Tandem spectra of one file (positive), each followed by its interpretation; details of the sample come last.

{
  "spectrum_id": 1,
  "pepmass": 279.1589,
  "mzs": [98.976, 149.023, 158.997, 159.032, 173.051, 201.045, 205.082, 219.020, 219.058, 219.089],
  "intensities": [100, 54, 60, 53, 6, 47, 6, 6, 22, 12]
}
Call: Reads as calcium adduct ion (CaC10H27N2O4+). (p = 0.73). RT = 302 s

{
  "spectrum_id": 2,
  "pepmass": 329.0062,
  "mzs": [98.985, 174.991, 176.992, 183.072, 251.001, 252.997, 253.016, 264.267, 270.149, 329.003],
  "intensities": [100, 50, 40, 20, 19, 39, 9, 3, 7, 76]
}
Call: Best ion formula, uncertain: C9H19Cl3O4P+. What was isolated is the M+2 isotope of that ion. RT = 302 s

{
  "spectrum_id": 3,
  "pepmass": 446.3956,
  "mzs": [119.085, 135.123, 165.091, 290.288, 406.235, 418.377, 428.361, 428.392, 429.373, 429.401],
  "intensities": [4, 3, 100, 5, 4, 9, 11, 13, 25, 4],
  "assignment": ["", "", "C10H13O2+", "", "", "", "", "C29H50NO+ loss of H2O", "C29H49O2+ loss of NH3", ""]
}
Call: Best ion formula, uncertain: C29H52NO2+. (p = 0.65). RT = 302 s.
Structure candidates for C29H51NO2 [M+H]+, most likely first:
Cc1c(C)c2c(c(C)c1O)CCC(C)(CCCC(C)CCCC(C)CCCC(C)CN)O2 (in silico) (0.14)
something else (0.86)

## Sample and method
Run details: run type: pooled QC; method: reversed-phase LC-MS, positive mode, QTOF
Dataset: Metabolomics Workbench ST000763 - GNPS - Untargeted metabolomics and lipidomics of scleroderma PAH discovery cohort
